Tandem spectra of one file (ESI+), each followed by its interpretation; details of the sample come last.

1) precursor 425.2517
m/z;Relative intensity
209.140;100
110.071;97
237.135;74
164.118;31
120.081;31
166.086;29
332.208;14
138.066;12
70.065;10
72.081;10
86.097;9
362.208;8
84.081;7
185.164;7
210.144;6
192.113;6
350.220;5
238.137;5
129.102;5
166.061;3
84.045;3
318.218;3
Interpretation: Ion C19H33N6O5+, likely [M+H]+ of C19H32N6O5; structure open. Likely class: Polypeptides. It comes off at 0.5 min.
Annotated peaks: 350.220 C17H28N5O3+ loss of C2H5NO2; 332.208 C17H26N5O2+ loss of C2H7NO3; 237.135 C11H17N4O2+ loss of C8H16N2O3; 209.140 C10H17N4O+; 192.113 C10H14N3O+; 185.164 C10H21N2O+; 166.086 C9H12NO2+; 164.118 C9H14N3+; 138.066 C6H8N3O+; 129.102 C6H13N2O+; 120.081 C8H10N+; 110.071 C5H8N3+; 86.097 C5H12N+; 84.081 C5H10N+; 72.081 C4H10N+; 70.065 C4H8N+
Chance of each structure for C19H32N6O5 [M+H]+: CCC(C)C(NC(=O)C(NC(=O)C(N)Cc1cnc[nH]1)C(C)C)C(=O)NCC(=O)O (in silico) (12%); CC(C)CC(NC(=O)C(NC(=O)C(N)Cc1cnc[nH]1)C(C)C)C(=O)NCC(=O)O (in silico) (7%); other (81%)

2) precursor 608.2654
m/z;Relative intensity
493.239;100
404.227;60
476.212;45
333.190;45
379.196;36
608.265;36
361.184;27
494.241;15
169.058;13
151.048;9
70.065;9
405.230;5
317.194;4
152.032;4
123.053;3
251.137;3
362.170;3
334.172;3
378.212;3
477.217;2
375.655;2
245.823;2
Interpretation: Ion C24H39N7NaO10+, likely [M+Na]+ of C24H39N7O10; structure open. It comes off at 0.5 min.
Annotated peaks: 608.265 precursor; 493.239 C20H34N6NaO7+ loss of C4H5NO3; 169.058 C5H10N2NaO3+; 151.048 C5H8N2NaO2+; 70.065 C4H8N+

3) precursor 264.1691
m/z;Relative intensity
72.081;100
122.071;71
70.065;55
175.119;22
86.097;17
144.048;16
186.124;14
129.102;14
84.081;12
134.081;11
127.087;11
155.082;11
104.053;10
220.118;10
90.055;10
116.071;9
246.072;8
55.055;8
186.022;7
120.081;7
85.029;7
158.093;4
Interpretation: Losses from the precursor: C6H6 to 186.124. Small ions: 155.082 C7H11N2O2+, 129.102 C6H13N2O+, 127.087 C6H11N2O+, 122.071 C6H8N3+, 120.081 C8H10N+, 116.071 C5H10NO2+, 90.055 C3H8NO2+, 86.097 C5H12N+, 85.029 C4H5O2+, 84.081 C5H10N+, 72.081 C4H10N+, 70.065 C4H8N+, 55.055 C4H7+. No formula scored well. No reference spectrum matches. It comes off at 0.6 min.

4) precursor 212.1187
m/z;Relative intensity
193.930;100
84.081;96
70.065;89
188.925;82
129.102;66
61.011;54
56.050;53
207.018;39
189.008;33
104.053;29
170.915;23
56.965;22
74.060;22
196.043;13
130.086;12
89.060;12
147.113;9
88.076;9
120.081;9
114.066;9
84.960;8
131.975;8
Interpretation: Small ions: 120.081 C8H10N+, 84.081 C5H10N+, 70.065 C4H8N+, 56.050 C3H6N+. No formula scored well. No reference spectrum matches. It comes off at 0.6 min.

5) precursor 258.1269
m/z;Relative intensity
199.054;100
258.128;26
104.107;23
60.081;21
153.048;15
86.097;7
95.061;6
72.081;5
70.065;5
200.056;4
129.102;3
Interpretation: Losses from the precursor: C3H9N to 199.054. Formula candidates: C11H20N3O2S+, score 0.82; C19H16N+, score 0.15. Top candidate: [M+H]+ of C11H19N3O2S. Under C11H20N3O2S+: assigned ions: 199.054 C8H11N2O2S+, 153.048 C7H9N2S+, 104.107 C5H14NO+, 95.061 C5H7N2+, 86.097 C5H12N+, 72.081 C4H10N+, 70.065 C4H8N+, 60.081 C3H10N+. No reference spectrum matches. It comes off at 0.6 min.

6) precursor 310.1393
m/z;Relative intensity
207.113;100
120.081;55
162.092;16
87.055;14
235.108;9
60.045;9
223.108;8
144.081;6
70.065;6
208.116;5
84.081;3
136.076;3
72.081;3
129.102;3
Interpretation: [M+H]+ of C14H19N3O5; probably Ser-Phe-Gly, NC(CO)C(=O)NC(Cc1ccccc1)C(=O)NCC(=O)O or a near isomer. Likely class: Polypeptides. It comes off at 0.7 min.
Annotated peaks: 235.108 C12H15N2O3+ loss of C2H5NO2; 223.108 C11H15N2O3+ loss of C3H5NO2; 207.113 C11H15N2O2+ loss of C3H5NO3; 162.092 C10H12NO+ loss of C4H8N2O4; 144.081 C10H10N+ loss of C4H10N2O5; 120.081 C8H10N+ loss of C6H10N2O5; 87.055 C3H7N2O+; 70.065 C4H8N+; 60.045 C2H6NO+
Chance of each structure for C14H19N3O5 [M+H]+: Ser-Phe-Gly, NC(CO)C(=O)NC(Cc1ccccc1)C(=O)NCC(=O)O (72%); other (28%)

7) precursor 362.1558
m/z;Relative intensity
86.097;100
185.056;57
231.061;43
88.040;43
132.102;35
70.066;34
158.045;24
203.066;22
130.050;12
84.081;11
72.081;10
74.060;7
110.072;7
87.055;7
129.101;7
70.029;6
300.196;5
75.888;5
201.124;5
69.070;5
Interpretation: Ion C14H24N3O8+, likely [M+H]+ of C14H23N3O8; structure open. Likely class: Polypeptides. It comes off at 0.7 min.
Annotated peaks: 231.061 C8H11N2O6+ loss of C6H13NO2; 203.066 C7H11N2O5+ loss of C7H13NO3; 201.124 C9H17N2O3+ loss of C5H7NO5; 185.056 C7H9N2O4+ loss of C7H15NO4; 158.045 C6H8NO4+; 132.102 C6H14NO2+; 130.050 C5H8NO3+; 110.072 C5H8N3+; 88.040 C3H6NO2+; 87.055 C3H7N2O+; 86.097 C5H12N+; 84.081 C5H10N+; 74.060 C3H8NO+; 72.081 C4H10N+; 70.066 C4H8N+; 70.029 C3H4NO+; 69.070 C5H9+
Chance of each structure for C14H23N3O8 [M+H]+: Asp-Asp-Ile, CCC(C)C(NC(=O)C(CC(=O)O)NC(=O)C(N)CC(=O)O)C(=O)O (15%); Asp-Asp-Leu, CC(C)CC(NC(=O)C(CC(=O)O)NC(=O)C(N)CC(=O)O)C(=O)O (14%); other (71%)

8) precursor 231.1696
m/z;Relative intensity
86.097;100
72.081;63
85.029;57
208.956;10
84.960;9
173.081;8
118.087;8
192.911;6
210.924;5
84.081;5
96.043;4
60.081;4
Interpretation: Ion C11H23N2O3+, likely [M+H]+ of C11H22N2O3; structure open. Likely class: Carboxylic acids and derivatives. It comes off at 0.9 min.
Annotated peaks: 118.087 C5H12NO2+ loss of C6H11NO; 86.097 C5H12N+ loss of C6H11NO3; 85.029 C4H5O2+ loss of C7H18N2O; 84.081 C5H10N+ loss of C6H13NO3; 72.081 C4H10N+ loss of C7H13NO3
Chance of each structure for C11H22N2O3 [M+H]+: Valylleucine, CC(C)CC(NC(=O)C(N)C(C)C)C(=O)O (18%); ValylIsoleucine, CCC(C)C(NC(=O)C(N)C(C)C)C(=O)O (8%); other (74%)

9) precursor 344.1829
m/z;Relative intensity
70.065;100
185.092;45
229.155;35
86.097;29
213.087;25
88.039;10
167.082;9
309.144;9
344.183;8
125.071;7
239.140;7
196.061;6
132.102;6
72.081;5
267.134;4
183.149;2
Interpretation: Tentatively Asp-Pro-Ile, CCC(C)C(NC(=O)C1CCCN1C(=O)C(N)CC(=O)O)C(=O)O or a related isomer (C15H25N3O6, [M+H]+). It comes off at 1.1 min.
Annotated peaks: 344.183 precursor; 309.144 C15H21N2O5+ loss of H2O + NH3; 267.134 C13H19N2O4+ loss of C2H7NO2; 239.140 C12H19N2O3+ loss of C3H7NO3; 229.155 C11H21N2O3+ loss of C4H5NO3; 213.087 C9H13N2O4+ loss of C6H13NO2; 196.061 C9H10NO4+ loss of C6H16N2O2; 185.092 C8H13N2O3+ loss of C7H13NO3; 167.082 C8H11N2O2+ loss of C7H15NO4; 132.102 C6H14NO2+; 125.071 C6H9N2O+; 88.039 C3H6NO2+; 86.097 C5H12N+; 72.081 C4H10N+; 70.065 C4H8N+
Chance of each structure for C15H25N3O6 [M+H]+: Asp-Pro-Ile, CCC(C)C(NC(=O)C1CCCN1C(=O)C(N)CC(=O)O)C(=O)O (24%); Asp-Pro-Leu, CC(C)CC(NC(=O)C1CCCN1C(=O)C(N)CC(=O)O)C(=O)O (16%); other (60%)

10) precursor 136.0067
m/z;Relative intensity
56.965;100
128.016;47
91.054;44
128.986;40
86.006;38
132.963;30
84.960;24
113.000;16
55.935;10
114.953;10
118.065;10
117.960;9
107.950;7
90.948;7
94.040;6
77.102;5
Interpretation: Reads as inorganic or metal-containing ion. It comes off at 1.1 min.

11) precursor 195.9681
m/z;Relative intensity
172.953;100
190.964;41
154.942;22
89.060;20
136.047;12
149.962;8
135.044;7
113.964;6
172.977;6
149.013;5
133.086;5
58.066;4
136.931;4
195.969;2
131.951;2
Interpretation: Reads as inorganic or metal-containing ion. It comes off at 1.1 min.

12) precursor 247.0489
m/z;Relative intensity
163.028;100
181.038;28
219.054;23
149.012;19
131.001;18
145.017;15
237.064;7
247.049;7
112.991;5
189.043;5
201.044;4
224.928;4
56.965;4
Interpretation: Reads as metal adduct ion. It comes off at 1.3 min.

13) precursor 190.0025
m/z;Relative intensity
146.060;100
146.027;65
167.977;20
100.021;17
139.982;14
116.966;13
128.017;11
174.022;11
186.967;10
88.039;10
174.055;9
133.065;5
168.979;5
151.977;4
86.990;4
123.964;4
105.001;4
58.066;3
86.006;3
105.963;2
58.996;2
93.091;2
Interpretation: Reads as inorganic or metal-containing ion. This scan alone may not settle the call. It comes off at 1.3 min.

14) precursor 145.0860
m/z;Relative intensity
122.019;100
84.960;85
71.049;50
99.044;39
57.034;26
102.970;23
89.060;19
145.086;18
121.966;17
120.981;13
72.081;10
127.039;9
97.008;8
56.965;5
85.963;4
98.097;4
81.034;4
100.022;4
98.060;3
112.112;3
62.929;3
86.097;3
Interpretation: Tentative composition C7H13O3+. Much of the strong signal is not assigned to this ion. It comes off at 1.3 min.

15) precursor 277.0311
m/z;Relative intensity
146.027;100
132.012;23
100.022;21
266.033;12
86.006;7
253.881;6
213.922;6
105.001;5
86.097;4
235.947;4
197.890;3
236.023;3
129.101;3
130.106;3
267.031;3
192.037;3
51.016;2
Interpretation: Ion C9H13N2O4S2+, likely [M+H]+ of C9H12N2O4S2; structure open. It comes off at 1.4 min.
Annotated peaks: 146.027 C5H8NO2S+ loss of C4H5NO2S; 132.012 C4H6NO2S+ loss of C5H7NO2S; 105.001 C3H5O2S+ loss of C6H8N2O2S; 100.022 C4H6NS+ loss of C5H7NO4S; 86.006 C3H4NS+ loss of C6H9NO4S
Chance of each structure for C9H12N2O4S2 [M+H]+: O=C(O)C1CSC(CC2NC(C(=O)O)CS2)=N1 (in silico) (7%); O=C(O)C1CSC(N2CCC(=S)C2C(=O)O)N1 (3%); other (90%)
